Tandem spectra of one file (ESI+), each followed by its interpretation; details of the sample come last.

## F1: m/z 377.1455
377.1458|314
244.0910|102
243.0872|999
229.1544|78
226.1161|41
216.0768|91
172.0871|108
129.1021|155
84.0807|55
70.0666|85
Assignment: Tentatively Riboflavin, Cc1cc2nc3c(=O)[nH]c(=O)nc-3n(CC(O)C(O)C(O)CO)c2cc1C (C17H20N4O6, [M+H]+). Class: Pteridines and derivatives. (p = 0.69). tR 3.3 min.
Assigned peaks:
  84.0807 = C5H10N+
  129.1021 = C6H13N2O+
  172.0871 = C10H10N3+
  216.0768 = C11H10N3O2+
  377.1458 = C17H21N4O6+ precursor
Structure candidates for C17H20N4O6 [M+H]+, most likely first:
  0.69 Riboflavin, Cc1cc2nc3c(=O)[nH]c(=O)nc-3n(CC(O)C(O)C(O)CO)c2cc1C
  0.10 Cc1cc2nc3[nH]c(=O)n(CC(O)C(O)C(O)CO)c(=O)c3nc2cc1C
  0.07 Cc1cc2nc(-c3nnco3)c(=O)n(CC(O)C(O)C(O)CO)c2cc1C
  0.04 Cc1cccc2c1nc1c(=O)n(C)c(=O)nc-1n2CC(O)C(O)C(O)CO
  0.10 none of these

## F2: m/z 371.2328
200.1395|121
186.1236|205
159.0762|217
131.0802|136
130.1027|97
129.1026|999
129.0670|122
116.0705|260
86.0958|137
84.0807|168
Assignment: Formula candidates: C22H31N2O3+ (score 0.66, explains 70%). If right, neutral C22H30N2O3, [M+H]+. Assuming C22H31N2O3+: assigned ions: 159.0762 C6H11N2O3+, 131.0802 C5H11N2O2+, 129.1026 C6H13N2O+, 116.0705 C5H10NO2+, 86.0958 C5H12N+, 84.0807 C5H10N+. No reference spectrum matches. tR 3.4 min.

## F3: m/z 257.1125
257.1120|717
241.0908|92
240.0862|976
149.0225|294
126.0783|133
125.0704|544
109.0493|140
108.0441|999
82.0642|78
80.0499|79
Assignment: Tentatively 1-(beta-Ribofuranosyl)-1,4-dihydronicotinamide, NC(=O)C1=CN(C2OC(CO)C(O)C2O)C=CC1 (C11H16N2O5, [M+H]+). (p = 0.50). tR 0.4 min.
Assigned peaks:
  80.0499 = C5H6N+
  82.0642 = C5H8N+
  108.0441 = C6H6NO+
  125.0704 = C6H9N2O+
  149.0225 = C8H5O3+
  240.0862 = C11H14NO5+ (loss of NH3)
  257.1120 = C11H17N2O5+ precursor
Structure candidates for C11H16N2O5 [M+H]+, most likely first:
  0.50 1-(beta-Ribofuranosyl)-1,4-dihydronicotinamide, NC(=O)C1=CN(C2OC(CO)C(O)C2O)C=CC1
  0.04 O=C(NC1OC(CO)C(O)C1O)C1=CN=CCC1
  0.46 none of these

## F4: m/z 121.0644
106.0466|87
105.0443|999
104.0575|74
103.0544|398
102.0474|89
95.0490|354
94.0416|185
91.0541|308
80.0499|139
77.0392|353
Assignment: The ion is C8H9O+. (p = 1.00). tR 0.4 min.
Assigned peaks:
  77.0392 = C6H5+ (loss of C2H4O)
  91.0541 = C7H7+ (loss of CH2O)
  94.0416 = C6H6O+•
  95.0490 = C6H7O+ (loss of C2H2)
  103.0544 = C8H7+ (loss of H2O)

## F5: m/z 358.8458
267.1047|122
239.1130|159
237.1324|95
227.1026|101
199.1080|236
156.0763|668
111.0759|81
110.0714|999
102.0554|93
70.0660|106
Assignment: Low-mass fragments fit 102.0554 C4H8NO2+, 70.0660 C4H8N+. No formula scored well. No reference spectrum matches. tR 2.9 min.

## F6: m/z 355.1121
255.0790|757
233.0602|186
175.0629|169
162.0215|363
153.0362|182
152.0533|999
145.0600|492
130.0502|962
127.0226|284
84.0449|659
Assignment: Low-mass fragments fit 145.0600 C5H9N2O3+, 130.0502 C5H8NO3+, 84.0449 C4H6NO+. Possible markers: 84.0449 (glutamate or glutamine fragment). No formula scored well. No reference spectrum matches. tR 0.8 min.

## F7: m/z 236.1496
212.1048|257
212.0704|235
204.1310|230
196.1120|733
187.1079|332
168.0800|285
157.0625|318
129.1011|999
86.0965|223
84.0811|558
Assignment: Low-mass fragments fit 86.0965 C5H12N+, 84.0811 C5H10N+. Possible markers: 86.0965 (leucine or isoleucine immonium), 84.0811 (lysine or pipecolate immonium). No formula scored well. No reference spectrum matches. tR 0.6 min.

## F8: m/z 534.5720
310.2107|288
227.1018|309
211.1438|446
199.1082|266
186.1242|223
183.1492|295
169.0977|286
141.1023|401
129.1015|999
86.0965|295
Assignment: Low-mass fragments fit 86.0965 C5H12N+. Possible markers: 86.0965 (leucine or isoleucine immonium). No formula scored well. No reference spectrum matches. tR 4.1 min.

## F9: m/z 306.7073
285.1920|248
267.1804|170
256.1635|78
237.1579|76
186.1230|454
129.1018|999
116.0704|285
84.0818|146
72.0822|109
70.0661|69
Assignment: Low-mass fragments fit 70.0661 C4H8N+. No formula scored well. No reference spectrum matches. tR 3.2 min.

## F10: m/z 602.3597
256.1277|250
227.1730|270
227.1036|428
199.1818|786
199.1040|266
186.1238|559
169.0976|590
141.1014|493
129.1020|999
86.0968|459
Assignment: Low-mass fragments fit 86.0968 C5H12N+. Possible markers: 86.0968 (leucine or isoleucine immonium). No formula scored well. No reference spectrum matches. tR 4.2 min.

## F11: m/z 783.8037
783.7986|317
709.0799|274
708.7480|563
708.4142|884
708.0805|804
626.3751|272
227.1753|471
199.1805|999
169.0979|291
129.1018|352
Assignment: No formula scored well. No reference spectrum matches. tR 4.2 min.

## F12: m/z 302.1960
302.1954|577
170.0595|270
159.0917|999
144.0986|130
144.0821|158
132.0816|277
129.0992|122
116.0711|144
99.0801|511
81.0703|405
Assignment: Best ion formula, uncertain: C15H28NO5+. This spectrum alone may not be enough to confirm it. tR 3.2 min.

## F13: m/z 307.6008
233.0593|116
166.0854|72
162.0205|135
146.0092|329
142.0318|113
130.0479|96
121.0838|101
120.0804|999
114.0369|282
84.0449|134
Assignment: Low-mass fragments fit 84.0449 C4H6NO+. No formula scored well. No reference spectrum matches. tR 3.7 min.

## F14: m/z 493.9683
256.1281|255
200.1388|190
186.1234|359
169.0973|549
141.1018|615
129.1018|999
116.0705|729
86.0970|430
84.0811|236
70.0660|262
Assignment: Low-mass fragments fit 116.0705 C5H10NO2+, 86.0970 C5H12N+, 84.0811 C5H10N+, 70.0660 C4H8N+. Possible markers: 86.0970 (leucine or isoleucine immonium), 84.0811 (lysine or pipecolate immonium), 70.0660 (proline immonium). No formula scored well. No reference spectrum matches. tR 3.7 min.

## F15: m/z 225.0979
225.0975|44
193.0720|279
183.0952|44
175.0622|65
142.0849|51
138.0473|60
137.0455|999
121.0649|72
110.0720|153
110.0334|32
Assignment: Ion C9H13N4O3+, likely [M+H]+ of C9H12N4O3; structure open. Class: Imidazopyrimidines. (p = 0.72). tR 0.5 min.
Assigned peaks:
  110.0720 = C5H8N3+
  137.0455 = C5H5N4O+ (loss of C4H8O2)
  175.0622 = C8H7N4O+ (loss of CH6O2)
  193.0720 = C8H9N4O2+ (loss of CH4O)
  225.0975 = C9H13N4O3+ precursor

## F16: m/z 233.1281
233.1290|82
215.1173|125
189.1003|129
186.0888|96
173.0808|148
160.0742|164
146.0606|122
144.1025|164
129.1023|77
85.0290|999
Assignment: Best ion formula, uncertain: C13H17N2O2+. (p = 0.76). tR 0.6 min.
Assigned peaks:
  85.0290 = C4H5O2+
  129.1023 = C6H13N2O+
  144.1025 = C7H14NO2+ (loss of C6H3N)
  146.0606 = C9H8NO+ (loss of C4H9NO)
  215.1173 = C13H15N2O+ (loss of H2O)
  233.1290 = C13H17N2O2+ precursor

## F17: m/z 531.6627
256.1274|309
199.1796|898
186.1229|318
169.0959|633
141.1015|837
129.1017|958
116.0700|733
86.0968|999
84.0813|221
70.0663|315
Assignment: Low-mass fragments fit 116.0700 C5H10NO2+, 86.0968 C5H12N+, 84.0813 C5H10N+. Possible markers: 86.0968 (leucine or isoleucine immonium), 84.0813 (lysine or pipecolate immonium). No formula scored well. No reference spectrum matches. tR 3.9 min.

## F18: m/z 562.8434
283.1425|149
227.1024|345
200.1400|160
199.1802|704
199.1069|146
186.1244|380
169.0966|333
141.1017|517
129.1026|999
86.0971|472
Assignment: Low-mass fragments fit 129.1026 C6H13N2O+, 86.0971 C5H12N+. Possible markers: 86.0971 (leucine or isoleucine immonium). No formula scored well. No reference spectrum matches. tR 4.2 min.

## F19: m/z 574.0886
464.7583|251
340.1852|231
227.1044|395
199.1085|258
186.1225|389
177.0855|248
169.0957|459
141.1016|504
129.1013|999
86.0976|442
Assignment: No formula scored well. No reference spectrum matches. tR 4.0 min.

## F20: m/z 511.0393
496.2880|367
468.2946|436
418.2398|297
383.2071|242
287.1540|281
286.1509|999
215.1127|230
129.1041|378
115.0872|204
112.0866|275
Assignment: Low-mass fragments fit 115.0872 C5H11N2O+. No formula scored well. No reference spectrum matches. tR 3.2 min.

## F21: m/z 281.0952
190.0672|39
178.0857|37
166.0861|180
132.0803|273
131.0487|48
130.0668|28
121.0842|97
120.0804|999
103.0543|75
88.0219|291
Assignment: [M+H]+ of C13H16N2O3S; probably 3-phenyl-2-(1,3-thiazolidine-4-carbonylamino)propanoic acid, O=C(O)C(Cc1ccccc1)NC(=O)C1CSCN1 or a near isomer. Class: Carboxylic acids and derivatives. (p = 0.72). tR 3.1 min.
Assigned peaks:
  88.0219 = C3H6NS+
  103.0543 = C8H7+
  120.0804 = C8H10N+
  131.0487 = C9H7O+
  132.0803 = C9H10N+
  166.0861 = C9H12NO2+
Structure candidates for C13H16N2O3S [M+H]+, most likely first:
  0.72 3-phenyl-2-(1,3-thiazolidine-4-carbonylamino)propanoic acid, O=C(O)C(Cc1ccccc1)NC(=O)C1CSCN1
  0.28 none of these

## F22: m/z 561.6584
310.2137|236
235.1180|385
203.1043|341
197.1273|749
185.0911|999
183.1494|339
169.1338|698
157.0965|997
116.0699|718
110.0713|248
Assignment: Low-mass fragments fit 169.1338 C9H17N2O+, 116.0699 C5H10NO2+. No formula scored well. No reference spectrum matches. tR 3.7 min.

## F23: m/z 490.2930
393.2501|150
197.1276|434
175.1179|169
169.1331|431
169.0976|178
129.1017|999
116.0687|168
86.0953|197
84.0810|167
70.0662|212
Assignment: Low-mass fragments fit 86.0953 C5H12N+, 84.0810 C5H10N+. Possible markers: 86.0953 (leucine or isoleucine immonium), 84.0810 (lysine or pipecolate immonium). No formula scored well. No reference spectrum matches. tR 3.7 min.

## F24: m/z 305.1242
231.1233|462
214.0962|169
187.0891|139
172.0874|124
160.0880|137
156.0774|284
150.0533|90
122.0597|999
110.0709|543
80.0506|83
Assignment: Ion C14H17N4O4+, likely [M+H]+ of C14H16N4O4; structure open. Class: Carboxylic acids and derivatives. (p = 0.81). tR 0.7 min.
Assigned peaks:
  110.0709 = C5H8N3+
  122.0597 = C7H8NO+
  156.0774 = C6H10N3O2+
  160.0880 = C11H12O+•
  172.0874 = C10H10N3+
  214.0962 = C12H12N3O+ (loss of C2H5NO3)
  231.1233 = C12H15N4O+ (loss of C2H2O3)
Structure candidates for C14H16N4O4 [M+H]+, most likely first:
  0.14 O=Cc1cccn1CCC(=O)NC(Cc1cnc[nH]1)C(=O)O (in silico)
  0.03 CC(=O)c1cccn1CC(=O)NC(Cc1cnc[nH]1)C(=O)O (in silico)
  0.83 none of these

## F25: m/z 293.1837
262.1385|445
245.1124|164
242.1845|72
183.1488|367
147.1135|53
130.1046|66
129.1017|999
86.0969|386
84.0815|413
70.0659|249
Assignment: Low-mass fragments fit 86.0969 C5H12N+, 84.0815 C5H10N+, 70.0659 C4H8N+. Possible markers: 86.0969 (leucine or isoleucine immonium), 84.0815 (lysine or pipecolate immonium), 70.0659 (proline immonium). No formula scored well. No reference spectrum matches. tR 2.9 min.

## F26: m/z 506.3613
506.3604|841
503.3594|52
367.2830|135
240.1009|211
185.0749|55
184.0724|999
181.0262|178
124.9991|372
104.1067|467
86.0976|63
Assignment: A weak lead: LPC O-18:2, C26H52NO6P, [M+H]+. (p = 0.51). tR 7.4 min.
Assigned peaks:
  104.1067 = C5H14NO+
  124.9991 = C2H6O4P+
  181.0262 = C5H10O5P+
  184.0724 = C5H15NO4P+

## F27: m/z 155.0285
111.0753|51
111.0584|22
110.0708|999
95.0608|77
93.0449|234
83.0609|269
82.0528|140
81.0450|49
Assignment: Low-mass fragments fit 95.0608 C5H7N2+, 83.0609 C4H7N2+. No formula scored well. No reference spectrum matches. tR 0.2 min.

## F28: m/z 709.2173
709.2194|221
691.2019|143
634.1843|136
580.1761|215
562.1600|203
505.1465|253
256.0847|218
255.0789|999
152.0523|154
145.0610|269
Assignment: Losses from the precursor: C2H5NO2 to 634.1843, C5H7NO3 to 580.1761. No formula scored well. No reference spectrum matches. tR 0.8 min.

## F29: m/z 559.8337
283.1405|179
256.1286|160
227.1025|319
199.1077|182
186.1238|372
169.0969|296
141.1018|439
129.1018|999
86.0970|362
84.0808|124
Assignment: Low-mass fragments fit 86.0970 C5H12N+, 84.0808 C5H10N+. Possible markers: 86.0970 (leucine or isoleucine immonium). No formula scored well. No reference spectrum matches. tR 4.0 min.

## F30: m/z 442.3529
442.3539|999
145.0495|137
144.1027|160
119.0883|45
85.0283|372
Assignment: Ion C25H48NO5+, likely [M+H]+ of C25H47NO5; structure open. (p = 0.92). tR 6.9 min.
Assigned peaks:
  85.0283 = C4H5O2+
  144.1027 = C7H14NO2+
  145.0495 = C6H9O4+
  442.3539 = C25H48NO5+ precursor

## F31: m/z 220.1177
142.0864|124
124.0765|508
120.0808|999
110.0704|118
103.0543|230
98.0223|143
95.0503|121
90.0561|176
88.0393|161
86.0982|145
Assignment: [M+H]+ of C9H17NO5, probably pantothenic acid, CC(C)(CO)C(O)C(=O)NCCC(=O)O. (p = 0.86). tR 0.6 min.
Assigned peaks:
  88.0393 = C3H6NO2+
  103.0543 = C8H7+
  120.0808 = C8H10N+
  124.0765 = C7H10NO+ (loss of C2H8O4)
  142.0864 = C7H12NO2+ (loss of C2H6O3)
Structure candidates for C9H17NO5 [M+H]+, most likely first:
  0.86 pantothenic acid, CC(C)(CO)C(O)C(=O)NCCC(=O)O
  0.14 none of these

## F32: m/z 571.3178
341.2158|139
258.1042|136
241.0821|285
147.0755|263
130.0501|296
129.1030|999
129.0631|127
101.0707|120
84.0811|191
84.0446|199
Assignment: Low-mass fragments fit 147.0755 C5H11N2O3+, 130.0501 C5H8NO3+, 129.1030 C6H13N2O+, 101.0707 C4H9N2O+, 84.0811 C5H10N+, 84.0446 C4H6NO+. Possible markers: 84.0811 (lysine or pipecolate immonium), 84.0446 (glutamate or glutamine fragment). No formula scored well. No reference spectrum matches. tR 3.6 min.

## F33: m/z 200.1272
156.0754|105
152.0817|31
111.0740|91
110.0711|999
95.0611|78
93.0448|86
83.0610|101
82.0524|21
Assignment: No formula scored well. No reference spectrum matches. tR 0.2 min.

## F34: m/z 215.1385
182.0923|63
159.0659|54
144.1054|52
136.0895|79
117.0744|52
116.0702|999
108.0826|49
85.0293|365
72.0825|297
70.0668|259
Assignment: Ion C10H19N2O3+, likely [M+H]+ of C10H18N2O3; structure open. Class: Carboxylic acids and derivatives. A better scan would help confirm this. (p = 0.77). tR 0.5 min.
Assigned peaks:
  85.0293 = C4H5O2+
  116.0702 = C5H10NO2+ (loss of C5H9NO)

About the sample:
Source given for the study: food metagenome
Instrument: maXis
Study design: Untargeted LC-MS/MS foodomics survey of many different foods (plants, meats, fish, teas, nuts) extracted with ethanol. Each sample is a different food item, so the design is a catalogue of food types rather than an intervention.
Food type: Veal_NS_raw
Method: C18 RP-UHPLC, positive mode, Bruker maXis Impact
Material: veal shoulder roast
Extract: ethanol
Setting: food
Data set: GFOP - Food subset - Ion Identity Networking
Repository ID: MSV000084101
